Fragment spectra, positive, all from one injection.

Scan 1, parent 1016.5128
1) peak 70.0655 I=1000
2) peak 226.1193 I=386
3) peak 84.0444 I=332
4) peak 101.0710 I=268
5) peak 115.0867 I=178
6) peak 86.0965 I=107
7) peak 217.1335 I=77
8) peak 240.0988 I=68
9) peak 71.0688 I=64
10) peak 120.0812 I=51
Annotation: Low-mass fragments fit 120.0812 C8H10N+, 115.0867 C5H11N2O+, 101.0710 C4H9N2O+, 86.0965 C5H12N+, 84.0444 C4H6NO+, 70.0655 C4H8N+. Elutes at 214 s.

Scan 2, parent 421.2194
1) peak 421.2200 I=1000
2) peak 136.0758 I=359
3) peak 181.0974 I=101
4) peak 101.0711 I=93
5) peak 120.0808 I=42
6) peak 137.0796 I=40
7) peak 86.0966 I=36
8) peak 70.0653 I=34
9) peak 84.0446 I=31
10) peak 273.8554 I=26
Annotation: Low-mass fragments fit 136.0758 C8H10NO+, 120.0808 C8H10N+, 101.0711 C4H9N2O+, 86.0966 C5H12N+, 84.0446 C4H6NO+, 70.0653 C4H8N+. Tentative formulas, best first: C19H29N6O5+ 0.21. Elutes at 225 s.

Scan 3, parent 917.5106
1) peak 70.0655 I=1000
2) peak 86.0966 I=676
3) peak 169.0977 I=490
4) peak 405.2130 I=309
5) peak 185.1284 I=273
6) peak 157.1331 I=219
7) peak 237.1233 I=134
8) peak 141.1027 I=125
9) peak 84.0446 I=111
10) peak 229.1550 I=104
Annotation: Low-mass fragments fit 169.0977 C8H13N2O2+, 141.1027 C7H13N2O+, 86.0966 C5H12N+, 84.0446 C4H6NO+, 70.0655 C4H8N+. Elutes at 200 s.

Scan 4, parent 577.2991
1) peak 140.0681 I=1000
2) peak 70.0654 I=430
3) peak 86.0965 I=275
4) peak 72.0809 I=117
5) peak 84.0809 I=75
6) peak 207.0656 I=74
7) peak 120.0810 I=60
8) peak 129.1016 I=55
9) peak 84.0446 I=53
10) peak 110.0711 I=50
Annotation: Low-mass fragments fit 120.0810 C8H10N+, 110.0711 C5H8N3+, 86.0965 C5H12N+, 84.0809 C5H10N+, 84.0446 C4H6NO+, 72.0809 C4H10N+, 70.0654 C4H8N+. Elutes at 199 s.

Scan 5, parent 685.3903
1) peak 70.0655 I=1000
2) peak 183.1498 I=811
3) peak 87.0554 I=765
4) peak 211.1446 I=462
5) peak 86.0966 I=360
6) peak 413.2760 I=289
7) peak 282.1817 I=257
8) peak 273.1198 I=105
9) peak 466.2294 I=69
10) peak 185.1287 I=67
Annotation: Low-mass fragments fit 87.0554 C3H7N2O+, 86.0966 C5H12N+, 70.0655 C4H8N+. Tentative formulas, best first: C34H57N2O12+ 0.11. Elutes at 183 s.

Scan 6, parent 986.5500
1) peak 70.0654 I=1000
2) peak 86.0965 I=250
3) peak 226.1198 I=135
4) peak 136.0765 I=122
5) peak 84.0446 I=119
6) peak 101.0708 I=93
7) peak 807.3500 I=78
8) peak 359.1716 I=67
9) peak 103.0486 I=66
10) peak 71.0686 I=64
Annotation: Low-mass fragments fit 101.0708 C4H9N2O+, 86.0965 C5H12N+, 84.0446 C4H6NO+, 70.0654 C4H8N+. Elutes at 218 s.

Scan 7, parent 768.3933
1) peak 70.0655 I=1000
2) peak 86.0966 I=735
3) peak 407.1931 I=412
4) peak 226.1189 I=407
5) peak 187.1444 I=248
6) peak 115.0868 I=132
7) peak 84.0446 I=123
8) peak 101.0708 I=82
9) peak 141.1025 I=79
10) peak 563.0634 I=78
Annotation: Low-mass fragments fit 141.1025 C7H13N2O+, 115.0868 C5H11N2O+, 101.0708 C4H9N2O+, 86.0966 C5H12N+, 84.0446 C4H6NO+, 70.0655 C4H8N+. Elutes at 188 s.

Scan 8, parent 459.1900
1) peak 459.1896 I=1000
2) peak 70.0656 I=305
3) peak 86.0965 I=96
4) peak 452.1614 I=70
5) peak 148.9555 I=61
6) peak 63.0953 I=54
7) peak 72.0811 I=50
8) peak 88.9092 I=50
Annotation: Low-mass fragments fit 86.0965 C5H12N+, 72.0811 C4H10N+, 70.0656 C4H8N+. Elutes at 213 s.

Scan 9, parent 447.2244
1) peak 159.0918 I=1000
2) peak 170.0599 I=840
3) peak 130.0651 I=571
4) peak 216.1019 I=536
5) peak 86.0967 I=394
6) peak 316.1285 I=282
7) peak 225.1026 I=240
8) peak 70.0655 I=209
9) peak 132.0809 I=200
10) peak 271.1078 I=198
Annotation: [M+H]+ of C22H30N4O6; a weak lead is CCC(C)C(NC(=O)C(CCC(=O)O)NC(=O)C(N)Cc1c[nH]c2ccccc12)C(=O)O or something close to it. Class: Polypeptides. Estimated probability 0.52. Elutes at 190 s.
Peak assignments: 70.0655 C4H8N+; 86.0967 C5H12N+; 130.0651 C9H8N+; 132.0809 C9H10N+; 159.0918 C10H11N2+; 170.0599 C11H8NO+; 216.1019 C13H14NO2+; 225.1026 C14H13N2O+; 271.1078 C15H15N2O3+ (loss of C7H16N2O3); 316.1285 C16H18N3O4+ (loss of C6H13NO2)
Ranked candidates for C22H30N4O6 [M+H]+: CCC(C)C(NC(=O)C(CCC(=O)O)NC(=O)C(N)Cc1c[nH]c2ccccc12)C(=O)O, p=25%; CC(C)CC(NC(=O)C(CCC(=O)O)NC(=O)C(N)Cc1c[nH]c2ccccc12)C(=O)O, p=6%; something else, p=69%

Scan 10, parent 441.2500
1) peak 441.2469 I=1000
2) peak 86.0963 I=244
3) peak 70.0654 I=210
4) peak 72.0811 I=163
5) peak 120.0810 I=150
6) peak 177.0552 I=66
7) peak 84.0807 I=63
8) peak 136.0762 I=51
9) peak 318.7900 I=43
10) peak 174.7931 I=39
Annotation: Low-mass fragments fit 136.0762 C8H10NO+, 120.0810 C8H10N+, 86.0963 C5H12N+, 84.0807 C5H10N+, 72.0811 C4H10N+, 70.0654 C4H8N+. Elutes at 191 s.

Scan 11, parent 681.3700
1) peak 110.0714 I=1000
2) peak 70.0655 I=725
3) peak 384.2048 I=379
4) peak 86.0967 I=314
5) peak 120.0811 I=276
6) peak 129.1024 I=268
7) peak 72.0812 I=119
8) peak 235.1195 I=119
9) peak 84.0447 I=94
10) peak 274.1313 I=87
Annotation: Low-mass fragments fit 129.1024 C6H13N2O+, 120.0811 C8H10N+, 110.0714 C5H8N3+, 86.0967 C5H12N+, 84.0447 C4H6NO+, 72.0812 C4H10N+, 70.0655 C4H8N+. Elutes at 190 s.

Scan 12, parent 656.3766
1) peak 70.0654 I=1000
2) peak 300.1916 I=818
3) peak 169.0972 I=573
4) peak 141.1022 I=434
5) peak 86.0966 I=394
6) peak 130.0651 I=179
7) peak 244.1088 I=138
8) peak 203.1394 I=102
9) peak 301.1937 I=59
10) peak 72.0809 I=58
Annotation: Ion formula probably C33H50N7O7+. Estimated probability 0.54. Elutes at 224 s.
Peak assignments: 70.0654 C4H8N+; 72.0809 C4H10N+; 86.0966 C5H12N+; 130.0651 C9H8N+; 141.1022 C7H13N2O+; 169.0972 C8H13N2O2+; 203.1394 C9H19N2O3+; 244.1088 C13H14N3O2+; 300.1916 C14H26N3O4+

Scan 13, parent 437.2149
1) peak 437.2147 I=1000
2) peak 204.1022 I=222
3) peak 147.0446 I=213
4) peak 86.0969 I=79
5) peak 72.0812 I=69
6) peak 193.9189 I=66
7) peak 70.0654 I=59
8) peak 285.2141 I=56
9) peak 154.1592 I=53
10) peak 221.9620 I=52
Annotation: Low-mass fragments fit 154.1592 C10H20N+, 86.0969 C5H12N+, 72.0812 C4H10N+, 70.0654 C4H8N+. Elutes at 228 s.

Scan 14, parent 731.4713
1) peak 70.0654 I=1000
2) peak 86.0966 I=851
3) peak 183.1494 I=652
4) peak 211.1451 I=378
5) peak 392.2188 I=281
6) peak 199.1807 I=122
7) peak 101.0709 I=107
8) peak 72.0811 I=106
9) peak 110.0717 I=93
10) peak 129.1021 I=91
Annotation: Low-mass fragments fit 129.1021 C6H13N2O+, 110.0717 C5H8N3+, 101.0709 C4H9N2O+, 86.0966 C5H12N+, 72.0811 C4H10N+, 70.0654 C4H8N+. Elutes at 231 s.

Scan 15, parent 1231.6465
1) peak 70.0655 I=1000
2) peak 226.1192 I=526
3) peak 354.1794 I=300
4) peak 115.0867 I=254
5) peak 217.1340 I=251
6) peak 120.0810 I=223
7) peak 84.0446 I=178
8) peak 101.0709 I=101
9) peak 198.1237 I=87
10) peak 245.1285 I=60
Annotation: Low-mass fragments fit 120.0810 C8H10N+, 115.0867 C5H11N2O+, 101.0709 C4H9N2O+, 84.0446 C4H6NO+, 70.0655 C4H8N+. Elutes at 224 s.

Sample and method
Organism or sample type: Mus musculus
Mass spectrometer: Q Exactive
Preparation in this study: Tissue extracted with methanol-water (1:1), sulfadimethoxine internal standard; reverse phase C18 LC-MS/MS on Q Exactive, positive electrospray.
Sample metadata: material: stomach; extract: methanol-water (1:1); method: reverse phase C18, positive ESI, Q Exactive
Project: ABX 3D Mouse Plates 1-16
Keywords: 3DMouse
Repository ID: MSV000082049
